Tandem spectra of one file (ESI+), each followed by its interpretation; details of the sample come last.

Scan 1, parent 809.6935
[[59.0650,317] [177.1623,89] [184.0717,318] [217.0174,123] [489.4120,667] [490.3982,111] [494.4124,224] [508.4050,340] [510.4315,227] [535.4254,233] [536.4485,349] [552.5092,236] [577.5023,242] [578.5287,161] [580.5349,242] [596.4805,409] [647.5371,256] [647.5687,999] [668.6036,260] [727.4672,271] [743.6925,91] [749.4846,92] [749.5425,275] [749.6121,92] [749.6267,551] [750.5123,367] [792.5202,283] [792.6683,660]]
Neutral losses: NH3 to 792.6683. Elutes at 8.9 min.

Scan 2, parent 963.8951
[[59.0632,7] [551.5097,8] [552.5058,9] [564.5070,11] [577.5245,10] [578.5155,10] [C36H68NO4+] [579.5334,60] [C37H71O4+] [580.5339,89] [C36H70NO4+] [605.5431,18] [C34H73N2O6+] [606.5457,28] [C38H72NO4+] [607.5623,9] [C39H75O4+] [608.5759,13] [634.5817,18] [635.5951,12] [C41H79O4+] [636.5917,10] [C40H78NO4+] [661.6075,60] [C38H81N2O6+] [662.6152,177] [663.6259,11] [C43H83O4+] [664.6257,48] [C42H82NO4+] [689.6396,57] [690.6382,130] [C44H84NO4+] [881.7233,11] [881.7667,8] [903.8725,21] [C59H115O5+] [903.9258,7] [963.9082,999] [C60H119N2O6+ (precursor)]]
Best ion formula, uncertain: C60H119N2O6+. Another ion of the same compound would help confirm this. (p = 0.73). Elutes at 11.6 min.

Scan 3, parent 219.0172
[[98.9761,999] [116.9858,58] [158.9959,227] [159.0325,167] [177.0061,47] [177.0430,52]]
Reads as metal adduct ion. (p = 0.66). Elutes at 19.6 min.

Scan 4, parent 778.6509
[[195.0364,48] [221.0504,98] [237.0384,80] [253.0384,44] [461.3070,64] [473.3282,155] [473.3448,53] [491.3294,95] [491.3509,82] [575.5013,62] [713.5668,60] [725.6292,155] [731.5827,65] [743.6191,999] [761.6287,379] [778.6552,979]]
Neutral losses: NH3 to 761.6287, H2O + NH3 to 743.6191. Elutes at 8.9 min.

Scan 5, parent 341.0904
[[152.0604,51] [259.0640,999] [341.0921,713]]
Candidate ion formulas, none certain: C13H17N4O5S+ (score 0.19, explains 59%). Elutes at 13.2 min.

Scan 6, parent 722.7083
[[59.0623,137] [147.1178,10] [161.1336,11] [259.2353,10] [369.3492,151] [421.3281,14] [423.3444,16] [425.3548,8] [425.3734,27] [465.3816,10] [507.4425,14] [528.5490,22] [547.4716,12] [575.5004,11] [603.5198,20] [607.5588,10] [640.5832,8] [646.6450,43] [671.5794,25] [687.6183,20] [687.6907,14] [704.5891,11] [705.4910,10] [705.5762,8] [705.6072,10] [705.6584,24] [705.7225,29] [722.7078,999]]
By mass alone: 161.1336 C12H17+, 147.1178 C11H15+. Elutes at 9.2 min.

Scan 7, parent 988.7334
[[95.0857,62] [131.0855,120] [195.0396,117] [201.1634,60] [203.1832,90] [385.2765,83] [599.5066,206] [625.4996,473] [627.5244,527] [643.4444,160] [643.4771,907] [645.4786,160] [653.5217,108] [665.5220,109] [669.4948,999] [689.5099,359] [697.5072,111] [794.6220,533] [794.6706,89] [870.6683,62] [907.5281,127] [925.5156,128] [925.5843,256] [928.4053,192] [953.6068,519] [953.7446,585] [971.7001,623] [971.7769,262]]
By mass alone: 131.0855 C10H11+, 95.0857 C7H11+. Elutes at 9.6 min.

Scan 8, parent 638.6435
[[266.2818,68] [284.2961,110] [C18H38NO+] [302.3071,55] [C18H40NO2+] [354.3693,85] [602.6221,40] [C41H80NO+] [603.5218,74] [620.6302,939] [C41H82NO2+] [638.6398,999] [C41H84NO3+ (precursor)]]
Probably Cer 41:0;O2, C41H83NO3, as [M+H]+. (p = 0.81). Elutes at 8.9 min.

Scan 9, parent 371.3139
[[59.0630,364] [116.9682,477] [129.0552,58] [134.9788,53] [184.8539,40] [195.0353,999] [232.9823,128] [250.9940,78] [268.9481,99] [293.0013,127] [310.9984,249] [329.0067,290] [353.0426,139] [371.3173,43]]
Best ion formula, uncertain: C22H43O4+. The call may need more than this one scan. Some main peaks are unassigned, so the spectrum may be mixed. Elutes at 18.2 min.

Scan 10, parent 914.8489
[[565.5511,60] [599.5007,191] [615.5684,179] [C41H75O3+] [617.5842,999] [C41H77O3+] [619.5977,285] [641.5815,122] [897.8246,404] [C59H109O5+] [911.8027,45]]
Best ion formula, uncertain: C59H112NO5+. Another ion of the same compound would help confirm this. (p = 0.85). Elutes at 11.2 min.

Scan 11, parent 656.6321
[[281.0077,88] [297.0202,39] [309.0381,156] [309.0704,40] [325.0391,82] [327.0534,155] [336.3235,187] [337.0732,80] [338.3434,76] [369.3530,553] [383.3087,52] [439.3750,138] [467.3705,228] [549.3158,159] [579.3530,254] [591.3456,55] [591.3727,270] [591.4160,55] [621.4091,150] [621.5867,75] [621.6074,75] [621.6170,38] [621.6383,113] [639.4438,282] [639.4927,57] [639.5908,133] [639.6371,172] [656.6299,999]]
Best ion formula, uncertain: C44H82NO2+. Elutes at 9.6 min.

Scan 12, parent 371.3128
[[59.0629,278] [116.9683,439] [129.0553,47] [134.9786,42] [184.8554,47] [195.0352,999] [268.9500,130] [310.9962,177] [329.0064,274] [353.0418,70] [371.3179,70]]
Best ion formula, uncertain: C22H43O4+. The call may need more than this one scan. Some main peaks are unassigned, so the spectrum may be mixed. Elutes at 14.3 min.

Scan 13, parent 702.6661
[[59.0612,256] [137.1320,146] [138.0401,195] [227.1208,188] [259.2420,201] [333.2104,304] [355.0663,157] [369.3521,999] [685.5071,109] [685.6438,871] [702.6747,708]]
Neutral losses: NH3 to 685.6438. By mass alone: 137.1320 C10H17+, 59.0612 C2H7N2+. Elutes at 9.2 min.

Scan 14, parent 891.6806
[[262.2228,9] [263.2396,9] [337.2737,12] [C21H37O3+] [550.4984,8] [571.4708,17] [C37H63O4+] [572.4761,46] [C37H64O4+•] [573.4843,73] [C37H65O4+] [573.5164,8] [574.4853,103] [C39H67K+•] [575.5004,104] [C37H67O4+] [576.4985,117] [577.4997,11] [578.5266,11] [597.4796,72] [C41H66K+] [598.4893,97] [C41H67K+•] [599.5047,25] [C39H67O4+] [600.5009,62] [C41H69K+•] [601.5117,8] [602.5217,13] [C41H71K+•] [635.5003,9] [836.6995,9] [836.7297,9] [854.7100,15] [854.7393,14] [871.7482,14] [874.7432,14] [888.8129,11] [891.6778,999] [C55H96KO6+ (precursor)]]
Composition C55H96KO6+; not identified further. Likely class: Glycerolipids. Another ion of the same compound would help confirm this. (p = 0.96). Elutes at 10.1 min.

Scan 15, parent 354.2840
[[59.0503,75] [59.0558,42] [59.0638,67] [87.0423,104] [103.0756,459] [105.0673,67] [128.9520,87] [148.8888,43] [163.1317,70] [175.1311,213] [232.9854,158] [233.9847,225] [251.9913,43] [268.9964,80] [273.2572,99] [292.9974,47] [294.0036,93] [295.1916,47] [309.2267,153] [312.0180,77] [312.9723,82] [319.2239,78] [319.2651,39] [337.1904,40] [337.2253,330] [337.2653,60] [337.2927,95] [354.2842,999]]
Best ion formula, uncertain: C17H40NO6+. The call may need more than this one scan. Elutes at 8.9 min.

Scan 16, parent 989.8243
[[59.0626,56] [576.4935,23] [604.5349,29] [625.5219,36] [639.4201,27] [641.4987,39] [654.5460,24] [C42H72NO4+] [682.5735,25] [C44H76NO4+] [906.7608,50] [907.7567,505] [C62H99O4+] [907.7930,29] [919.6373,29] [921.6677,126] [929.7068,227] [945.7213,55] [953.7872,22] [954.5916,30] [972.7775,30] [989.8301,999] [C63H109N2O6+ (precursor)]]
Best ion formula, uncertain: C63H109N2O6+. Another ion of the same compound would help confirm this. (p = 0.87). Elutes at 10.5 min.

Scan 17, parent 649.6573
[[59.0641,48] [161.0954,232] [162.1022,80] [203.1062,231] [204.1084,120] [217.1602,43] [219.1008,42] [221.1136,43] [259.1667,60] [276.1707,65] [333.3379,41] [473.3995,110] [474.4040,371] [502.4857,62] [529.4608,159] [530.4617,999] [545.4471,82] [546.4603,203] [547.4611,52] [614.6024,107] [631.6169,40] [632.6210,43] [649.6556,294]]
Best ion formula, uncertain: C42H85N2O2+. Another ion of the same compound would help confirm this. Some main peaks are unassigned, so the spectrum may be mixed. Elutes at 8.9 min.

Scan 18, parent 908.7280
[[285.2179,66] [C18H30NaO+] [571.4650,74] [573.4852,359] [587.4650,109] [589.4765,558] [C35H66NaO5+] [591.5034,76] [593.4606,95] [593.5151,151] [595.4750,189] [C39H63O4+] [597.4849,235] [599.4940,171] [C38H65NO4+•] [611.4628,273] [615.4942,241] [616.5275,77] [617.5056,174] [621.4890,174] [C39H66NaO4+] [635.4601,88] [635.4944,98] [672.6272,161] [699.2841,62] [714.5618,83] [813.3088,89] [813.3564,152] [848.4265,90] [873.6906,103] [873.7358,103] [891.7007,999] [C55H96NaO7+] [891.7585,174]]
Best ion formula, uncertain: C55H99NNaO7+. Another ion of the same compound would help confirm this. (p = 0.86). Elutes at 8.9 min.

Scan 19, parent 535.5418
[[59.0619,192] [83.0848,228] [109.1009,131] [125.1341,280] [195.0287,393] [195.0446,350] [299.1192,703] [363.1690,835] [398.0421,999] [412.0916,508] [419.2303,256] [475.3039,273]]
By mass alone: 109.1009 C8H13+, 83.0848 C6H11+. Elutes at 8.8 min.

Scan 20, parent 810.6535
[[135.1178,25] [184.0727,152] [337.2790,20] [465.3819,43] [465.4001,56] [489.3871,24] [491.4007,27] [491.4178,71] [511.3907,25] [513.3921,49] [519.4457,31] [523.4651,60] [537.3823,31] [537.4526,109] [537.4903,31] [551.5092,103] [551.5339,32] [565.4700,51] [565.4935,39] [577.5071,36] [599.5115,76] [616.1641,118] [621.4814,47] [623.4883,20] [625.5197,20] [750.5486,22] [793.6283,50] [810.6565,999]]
Neutral losses: NH3 to 793.6283. By mass alone: 135.1178 C10H15+. Elutes at 9.2 min.

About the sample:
Source: Mus musculus
Sample: health: diabetic; genotype: db/db diabetic; material: Plasma; method: positive ion mode
Study: Metabolomics Workbench ST000667 - GNPS - Diabetic Microvascular Plasma/Tissue Comparison
